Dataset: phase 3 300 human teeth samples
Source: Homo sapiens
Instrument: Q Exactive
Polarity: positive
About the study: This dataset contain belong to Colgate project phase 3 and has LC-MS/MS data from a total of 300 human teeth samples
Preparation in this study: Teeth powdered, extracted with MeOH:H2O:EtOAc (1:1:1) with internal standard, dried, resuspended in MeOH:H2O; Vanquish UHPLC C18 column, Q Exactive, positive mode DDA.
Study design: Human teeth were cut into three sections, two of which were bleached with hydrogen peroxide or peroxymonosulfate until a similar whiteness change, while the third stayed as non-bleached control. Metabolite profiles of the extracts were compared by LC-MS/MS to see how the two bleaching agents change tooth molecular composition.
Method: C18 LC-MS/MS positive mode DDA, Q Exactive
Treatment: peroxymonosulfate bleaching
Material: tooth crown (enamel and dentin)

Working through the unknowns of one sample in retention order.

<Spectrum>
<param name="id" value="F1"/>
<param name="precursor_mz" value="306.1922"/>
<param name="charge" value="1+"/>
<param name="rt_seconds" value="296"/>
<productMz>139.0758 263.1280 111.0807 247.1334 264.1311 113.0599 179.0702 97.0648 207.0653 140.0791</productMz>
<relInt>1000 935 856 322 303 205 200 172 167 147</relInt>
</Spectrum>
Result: Likely formula C14H24O6 ([M+NH4]+, ion C14H28NO6+). A better scan would help confirm this.
Peaks: 97.0648 C6H9O+ | 111.0807 C7H11O+ | 113.0599 C6H9O2+ | 139.0758 C8H11O2+

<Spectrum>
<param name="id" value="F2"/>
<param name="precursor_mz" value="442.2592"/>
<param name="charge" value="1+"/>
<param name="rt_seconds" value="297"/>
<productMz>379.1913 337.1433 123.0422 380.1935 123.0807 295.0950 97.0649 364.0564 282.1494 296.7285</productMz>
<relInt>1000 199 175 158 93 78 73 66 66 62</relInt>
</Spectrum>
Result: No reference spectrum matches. Formula: undetermined. Fragments with one fitting formula: 97.0649 C6H9O+.

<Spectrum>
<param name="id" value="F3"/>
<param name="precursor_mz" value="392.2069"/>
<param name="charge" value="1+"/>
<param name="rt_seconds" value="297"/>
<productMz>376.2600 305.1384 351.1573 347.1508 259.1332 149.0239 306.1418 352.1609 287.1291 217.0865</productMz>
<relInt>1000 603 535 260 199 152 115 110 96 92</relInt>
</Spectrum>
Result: Tentative composition C21H30NO6+. Some main peaks are unassigned, so the spectrum may be mixed.

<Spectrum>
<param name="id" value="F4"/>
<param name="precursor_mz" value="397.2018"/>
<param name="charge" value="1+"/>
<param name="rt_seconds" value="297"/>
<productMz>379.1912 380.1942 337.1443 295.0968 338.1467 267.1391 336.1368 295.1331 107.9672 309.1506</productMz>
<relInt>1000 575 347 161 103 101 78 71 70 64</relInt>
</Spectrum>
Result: Likely formula C24H28O5 ([M+H]+, ion C24H29O5+).
Peaks: 267.1391 C18H19O2+ | 295.0968 C18H15O4+ | 295.1331 C19H19O3+ | 309.1506 C20H21O3+ | 337.1443 C21H21O4+ | 379.1912 C24H27O4+

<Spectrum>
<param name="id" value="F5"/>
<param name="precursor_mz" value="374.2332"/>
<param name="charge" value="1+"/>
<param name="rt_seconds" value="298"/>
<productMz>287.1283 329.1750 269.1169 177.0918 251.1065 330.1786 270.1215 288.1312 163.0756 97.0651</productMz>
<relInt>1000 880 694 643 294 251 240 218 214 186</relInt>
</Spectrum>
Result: Tentative composition C22H32NO4+. Another ion of the same compound would help confirm this.
Peaks: 97.0651 C6H9O+ | 163.0756 C10H11O2+ | 177.0918 C11H13O2+ | 287.1283 C17H19O4+ | 329.1750 C20H25O4+

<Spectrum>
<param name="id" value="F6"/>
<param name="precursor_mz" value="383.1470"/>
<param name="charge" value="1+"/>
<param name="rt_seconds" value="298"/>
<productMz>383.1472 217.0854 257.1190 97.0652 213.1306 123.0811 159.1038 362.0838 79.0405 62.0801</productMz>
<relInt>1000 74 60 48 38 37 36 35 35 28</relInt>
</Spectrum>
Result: Tentative composition C20H24NaO6+.

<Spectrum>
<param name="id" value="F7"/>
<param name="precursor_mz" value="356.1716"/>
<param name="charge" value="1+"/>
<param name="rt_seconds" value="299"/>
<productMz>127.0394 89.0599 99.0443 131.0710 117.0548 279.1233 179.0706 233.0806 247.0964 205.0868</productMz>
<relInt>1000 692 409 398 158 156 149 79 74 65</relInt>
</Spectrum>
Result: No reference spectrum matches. Tentative formulas, best first: C17H26NO7+ (82% of fragment height). If C17H26NO7+: fragments: 279.1233 C15H19O5+, 247.0964 C14H15O4+, 205.0868 C12H13O3+, 179.0706 C10H11O3+, 131.0710 C6H11O3+, 127.0394 C6H7O3+, 117.0548 C5H9O3+, 99.0443 C5H7O2+, 89.0599 C4H9O2+.

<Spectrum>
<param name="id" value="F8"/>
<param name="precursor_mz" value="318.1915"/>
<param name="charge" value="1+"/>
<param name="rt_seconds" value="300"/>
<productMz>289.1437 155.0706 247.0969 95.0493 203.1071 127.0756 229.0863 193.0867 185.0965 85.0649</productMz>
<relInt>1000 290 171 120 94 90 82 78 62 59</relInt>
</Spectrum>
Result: Ion formula C15H28NO6+; adduct and structure open. A better scan would help confirm this. Some main peaks are unassigned, so the spectrum may be mixed.

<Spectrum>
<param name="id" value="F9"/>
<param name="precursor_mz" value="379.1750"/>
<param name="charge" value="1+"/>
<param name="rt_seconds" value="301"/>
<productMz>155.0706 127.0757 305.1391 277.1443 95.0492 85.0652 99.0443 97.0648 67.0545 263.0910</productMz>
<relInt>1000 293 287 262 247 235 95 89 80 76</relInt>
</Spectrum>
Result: Likely formula C20H26O7 ([M+H]+, ion C20H27O7+).
Peaks: 67.0545 C5H7+ | 85.0652 C5H9O+ | 95.0492 C6H7O+ | 97.0648 C6H9O+ | 99.0443 C5H7O2+ | 127.0757 C7H11O2+ | 155.0706 C8H11O3+ | 263.0910 C14H15O5+ | 277.1443 C16H21O4+ | 305.1391 C17H21O5+

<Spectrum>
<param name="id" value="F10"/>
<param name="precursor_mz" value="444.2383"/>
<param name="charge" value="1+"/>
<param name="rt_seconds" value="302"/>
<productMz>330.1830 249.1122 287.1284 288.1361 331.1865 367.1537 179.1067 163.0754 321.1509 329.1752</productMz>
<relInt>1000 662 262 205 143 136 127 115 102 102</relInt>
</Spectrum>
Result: Likely formula C25H30O6 ([M+NH4]+, ion C25H34NO6+). A better scan would help confirm this.
Peaks: 163.0754 C10H11O2+ | 179.1067 C11H15O2+ | 249.1122 C14H17O4+ | 287.1284 C17H19O4+ | 288.1361 C17H20O4+• | 329.1752 C20H25O4+ | 330.1830 C20H26O4+• | 367.1537 C22H23O5+

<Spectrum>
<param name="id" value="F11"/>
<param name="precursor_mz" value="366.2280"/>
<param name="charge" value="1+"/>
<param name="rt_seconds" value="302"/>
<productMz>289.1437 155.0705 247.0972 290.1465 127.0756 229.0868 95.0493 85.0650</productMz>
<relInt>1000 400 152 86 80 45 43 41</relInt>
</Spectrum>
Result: Likely formula C20H28O5 ([M+NH4]+, ion C20H32NO5+).
Peaks: 85.0650 C5H9O+ | 95.0493 C6H7O+ | 127.0756 C7H11O2+ | 155.0705 C8H11O3+ | 289.1437 C17H21O4+

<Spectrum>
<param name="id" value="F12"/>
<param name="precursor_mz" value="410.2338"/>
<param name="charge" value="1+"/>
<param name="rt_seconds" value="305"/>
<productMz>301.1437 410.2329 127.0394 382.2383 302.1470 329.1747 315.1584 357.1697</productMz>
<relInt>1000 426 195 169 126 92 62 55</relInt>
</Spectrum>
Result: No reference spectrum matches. Tentative formulas, best first: C25H32NO4+ (68% of fragment height). Top candidate: [M+H]+ of C25H31NO4. If C25H32NO4+: peaks explained: 382.2383 C24H32NO3+, 329.1747 C20H25O4+, 301.1437 C18H21O4+, 127.0394 C6H7O3+. Losses from the precursor: CO to 382.2383.

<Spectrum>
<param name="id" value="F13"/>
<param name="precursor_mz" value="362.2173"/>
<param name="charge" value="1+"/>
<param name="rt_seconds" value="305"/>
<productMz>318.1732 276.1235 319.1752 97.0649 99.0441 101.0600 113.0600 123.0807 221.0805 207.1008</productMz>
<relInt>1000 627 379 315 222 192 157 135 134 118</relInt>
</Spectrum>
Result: Tentative composition C17H32NO7+. A better scan would help confirm this. Some main peaks are unassigned, so the spectrum may be mixed.

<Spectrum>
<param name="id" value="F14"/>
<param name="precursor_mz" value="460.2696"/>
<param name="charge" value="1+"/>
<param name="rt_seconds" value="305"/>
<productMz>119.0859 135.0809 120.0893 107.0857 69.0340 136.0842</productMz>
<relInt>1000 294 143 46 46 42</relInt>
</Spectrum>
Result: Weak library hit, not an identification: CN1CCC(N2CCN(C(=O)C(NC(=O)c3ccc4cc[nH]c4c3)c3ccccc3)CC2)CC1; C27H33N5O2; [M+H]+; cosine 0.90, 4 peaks. Formula: undetermined. Fragments with one fitting formula: 135.0809 C9H11O+, 119.0859 C9H11+.

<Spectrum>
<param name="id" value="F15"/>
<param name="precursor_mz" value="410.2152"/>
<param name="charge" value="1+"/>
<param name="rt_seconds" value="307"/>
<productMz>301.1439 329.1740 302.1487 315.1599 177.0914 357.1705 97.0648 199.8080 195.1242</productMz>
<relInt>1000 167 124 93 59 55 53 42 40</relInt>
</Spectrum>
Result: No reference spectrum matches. Tentative formulas, best first: C19H33NNaO7+ (75% of fragment height). Fragments with one fitting formula: 97.0648 C6H9O+.

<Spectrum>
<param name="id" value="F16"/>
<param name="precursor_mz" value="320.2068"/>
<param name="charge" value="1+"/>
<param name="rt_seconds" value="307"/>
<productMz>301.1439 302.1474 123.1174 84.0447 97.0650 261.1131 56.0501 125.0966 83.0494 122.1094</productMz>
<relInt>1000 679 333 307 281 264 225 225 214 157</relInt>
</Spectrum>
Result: Ion formula C15H30NO6+; adduct and structure open.
Peaks: 83.0494 C5H7O+ | 97.0650 C6H9O+ | 123.1174 C9H15+ | 125.0966 C8H13O+

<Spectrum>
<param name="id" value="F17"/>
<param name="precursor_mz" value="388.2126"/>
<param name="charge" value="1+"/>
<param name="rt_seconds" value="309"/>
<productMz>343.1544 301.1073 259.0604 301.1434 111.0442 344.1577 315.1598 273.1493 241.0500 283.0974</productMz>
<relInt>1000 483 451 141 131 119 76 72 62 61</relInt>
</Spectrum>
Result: Tentative composition C22H30NO5+.
Peaks: 111.0442 C6H7O2+ | 259.0604 C14H11O5+ | 273.1493 C17H21O3+ | 301.1073 C17H17O5+ | 301.1434 C18H21O4+ | 315.1598 C19H23O4+ | 343.1544 C20H23O5+

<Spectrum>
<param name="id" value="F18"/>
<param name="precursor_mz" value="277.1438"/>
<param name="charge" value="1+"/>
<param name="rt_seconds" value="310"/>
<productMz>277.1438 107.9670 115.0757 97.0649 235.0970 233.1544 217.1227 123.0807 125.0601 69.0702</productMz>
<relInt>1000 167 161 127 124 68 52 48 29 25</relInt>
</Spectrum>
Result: Ion formula C16H21O4+; adduct and structure open.
Peaks: 69.0702 C5H9+ | 97.0649 C6H9O+ | 115.0757 C6H11O2+ | 125.0601 C7H9O2+ | 217.1227 C14H17O2+ | 233.1544 C15H21O2+ | 235.0970 C13H15O4+ | 277.1438 C16H21O4+ (precursor)

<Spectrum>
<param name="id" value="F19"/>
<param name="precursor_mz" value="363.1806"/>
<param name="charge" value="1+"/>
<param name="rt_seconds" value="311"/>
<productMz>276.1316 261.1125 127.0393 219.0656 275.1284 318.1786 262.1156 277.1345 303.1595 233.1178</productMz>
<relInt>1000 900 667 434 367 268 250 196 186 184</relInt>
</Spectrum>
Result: Likely formula C20H26O6 ([M+H]+, ion C20H27O6+).
Peaks: 127.0393 C6H7O3+ | 219.0656 C12H11O4+ | 233.1178 C14H17O3+ | 261.1125 C15H17O4+ | 275.1284 C16H19O4+ | 303.1595 C18H23O4+

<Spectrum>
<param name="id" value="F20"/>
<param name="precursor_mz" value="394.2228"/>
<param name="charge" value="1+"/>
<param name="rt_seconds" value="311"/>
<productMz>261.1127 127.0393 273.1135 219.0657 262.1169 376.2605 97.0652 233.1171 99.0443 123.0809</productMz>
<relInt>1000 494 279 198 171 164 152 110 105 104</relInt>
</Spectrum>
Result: Likely formula C21H28O6 ([M+NH4]+, ion C21H32NO6+).
Peaks: 97.0652 C6H9O+ | 99.0443 C5H7O2+ | 127.0393 C6H7O3+ | 219.0657 C12H11O4+ | 233.1171 C14H17O3+ | 261.1127 C15H17O4+

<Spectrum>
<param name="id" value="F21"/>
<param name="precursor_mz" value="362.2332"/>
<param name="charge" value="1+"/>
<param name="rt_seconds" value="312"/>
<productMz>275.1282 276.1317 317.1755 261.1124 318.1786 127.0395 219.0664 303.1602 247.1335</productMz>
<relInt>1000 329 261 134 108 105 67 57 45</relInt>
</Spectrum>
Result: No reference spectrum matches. Formula: undetermined. Losses from the precursor: C2H7N to 317.1755. Fragments with one fitting formula: 127.0395 C6H7O3+.

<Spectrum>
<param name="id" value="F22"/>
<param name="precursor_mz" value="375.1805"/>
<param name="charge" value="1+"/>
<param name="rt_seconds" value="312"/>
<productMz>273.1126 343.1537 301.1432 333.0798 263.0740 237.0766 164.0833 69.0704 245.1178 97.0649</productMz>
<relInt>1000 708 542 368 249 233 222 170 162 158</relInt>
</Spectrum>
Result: Likely formula C21H26O6 ([M+H]+, ion C21H27O6+).
Peaks: 69.0704 C5H9+ | 97.0649 C6H9O+ | 164.0833 C10H12O2+• | 237.0766 C12H13O5+ | 245.1178 C15H17O3+ | 273.1126 C16H17O4+ | 301.1432 C18H21O4+ | 343.1537 C20H23O5+
Chance of each structure for C21H26O6 [M+H]+: C=C(C)C1CC(=O)C2=C(C(=O)C(=O)C(C(C)C)=C2O)C1(C)CCC(=O)OC 0.08 | COC(=O)CC(C)c1c2c(c(O)c3c1OC(C)C(C)C3=O)C=CC(C)(C)O2 0.06 | something else 0.86

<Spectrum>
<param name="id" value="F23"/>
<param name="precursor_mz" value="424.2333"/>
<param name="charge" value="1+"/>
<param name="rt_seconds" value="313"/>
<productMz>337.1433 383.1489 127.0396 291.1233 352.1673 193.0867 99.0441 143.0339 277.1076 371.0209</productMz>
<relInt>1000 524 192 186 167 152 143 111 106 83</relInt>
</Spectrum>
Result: Tentative composition C22H34NO7+. A better scan would help confirm this. Some main peaks are unassigned, so the spectrum may be mixed.

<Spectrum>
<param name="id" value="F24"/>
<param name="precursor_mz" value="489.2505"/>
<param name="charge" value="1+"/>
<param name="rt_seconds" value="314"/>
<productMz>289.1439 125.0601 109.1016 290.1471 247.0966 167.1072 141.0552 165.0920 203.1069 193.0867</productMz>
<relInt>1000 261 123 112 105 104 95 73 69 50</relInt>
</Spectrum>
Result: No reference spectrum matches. Formula: undetermined. Fragments with one fitting formula: 165.0920 C10H13O2+, 141.0552 C7H9O3+, 125.0601 C7H9O2+, 109.1016 C8H13+.

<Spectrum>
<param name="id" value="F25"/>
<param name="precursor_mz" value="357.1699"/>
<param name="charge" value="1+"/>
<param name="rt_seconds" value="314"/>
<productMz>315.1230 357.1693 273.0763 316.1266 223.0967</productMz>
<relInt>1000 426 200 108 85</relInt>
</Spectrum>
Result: Tentative composition C21H25O5+.
Peaks: 223.0967 C12H15O4+ | 273.0763 C15H13O5+ | 315.1230 C18H19O5+ | 357.1693 C21H25O5+ (precursor)

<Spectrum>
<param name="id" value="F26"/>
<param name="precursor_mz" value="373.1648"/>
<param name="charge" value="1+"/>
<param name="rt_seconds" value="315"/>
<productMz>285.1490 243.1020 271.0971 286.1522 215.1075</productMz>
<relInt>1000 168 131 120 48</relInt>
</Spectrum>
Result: Tentative composition C21H25O6+.
Peaks: 215.1075 C14H15O2+ | 243.1020 C15H15O3+ | 271.0971 C16H15O4+ | 285.1490 C18H21O3+

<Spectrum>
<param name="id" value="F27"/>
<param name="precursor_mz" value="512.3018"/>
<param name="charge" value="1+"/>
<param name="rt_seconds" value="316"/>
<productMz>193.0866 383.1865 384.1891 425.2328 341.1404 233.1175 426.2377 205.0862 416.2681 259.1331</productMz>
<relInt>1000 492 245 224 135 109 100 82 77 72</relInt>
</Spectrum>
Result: Likely formula C30H38O6 ([M+NH4]+, ion C30H42NO6+).
Peaks: 193.0866 C11H13O3+ | 205.0862 C12H13O3+ | 233.1175 C14H17O3+ | 259.1331 C16H19O3+ | 341.1404 C20H21O5+ | 383.1865 C23H27O5+ | 425.2328 C26H33O5+

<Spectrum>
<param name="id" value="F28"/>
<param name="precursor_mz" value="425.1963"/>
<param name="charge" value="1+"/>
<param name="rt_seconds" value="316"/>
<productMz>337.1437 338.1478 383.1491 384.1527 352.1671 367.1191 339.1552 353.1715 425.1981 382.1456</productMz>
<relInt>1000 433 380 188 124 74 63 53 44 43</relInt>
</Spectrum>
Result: Tentative composition C25H29O6+.
Peaks: 337.1437 C21H21O4+ | 352.1671 C22H24O4+• | 367.1191 C21H19O6+ | 383.1491 C22H23O6+ | 425.1981 C25H29O6+ (precursor)

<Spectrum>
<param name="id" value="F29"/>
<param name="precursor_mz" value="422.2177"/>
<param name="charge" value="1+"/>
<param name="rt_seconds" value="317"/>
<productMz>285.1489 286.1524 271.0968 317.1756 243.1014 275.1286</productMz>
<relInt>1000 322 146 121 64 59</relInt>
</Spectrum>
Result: Tentative composition C22H32NO7+.
Peaks: 243.1014 C15H15O3+ | 275.1286 C16H19O4+ | 285.1489 C18H21O3+ | 317.1756 C19H25O4+

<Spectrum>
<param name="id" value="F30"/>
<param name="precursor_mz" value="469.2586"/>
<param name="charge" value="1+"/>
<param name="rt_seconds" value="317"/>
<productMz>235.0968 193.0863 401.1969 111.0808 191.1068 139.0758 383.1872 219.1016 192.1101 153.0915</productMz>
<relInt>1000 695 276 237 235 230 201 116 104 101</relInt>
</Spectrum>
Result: Tentative composition C28H37O6+.
Peaks: 111.0808 C7H11O+ | 139.0758 C8H11O2+ | 153.0915 C9H13O2+ | 191.1068 C12H15O2+ | 193.0863 C11H13O3+ | 219.1016 C13H15O3+ | 235.0968 C13H15O4+ | 383.1872 C23H27O5+ | 401.1969 C23H29O6+
